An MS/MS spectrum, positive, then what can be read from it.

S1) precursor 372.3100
62.9823 | 0.07
70.0656 | 0.05 C4H8N+
80.9485 | 0.28
82.9454 | 0.06
84.0811 | 0.04
86.0968 | 1.00 C5H12N+
104.1070 | 0.18 C5H14NO+
124.9994 | 0.12
129.9581 | 0.04
132.1018 | 0.65 C6H14NO2+
135.0027 | 0.07
148.9149 | 0.03
149.0184 | 0.03
154.0837 | 0.03
162.0128 | 0.03
164.9198 | 0.05
174.0137 | 0.04
176.0655 | 0.14
184.0731 | 0.27
184.9796 | 0.13
241.1277 | 0.13
242.9384 | 0.05
243.9798 | 0.20
252.0261 | 0.06
253.8759 | 0.03
359.1551 | 0.03
The ion is C21H42NO4+. Likely class: Carboxylic acids and derivatives. This scan alone may not settle the call. Elutes at 0.5 min.

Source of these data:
Species: Papio
Acquired on: Q Exactive
Preparation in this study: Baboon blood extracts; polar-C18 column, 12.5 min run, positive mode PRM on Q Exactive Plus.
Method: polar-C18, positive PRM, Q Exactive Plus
Material: blood
Title: Massive UTEP BB Pos PRM 04192019
MassIVE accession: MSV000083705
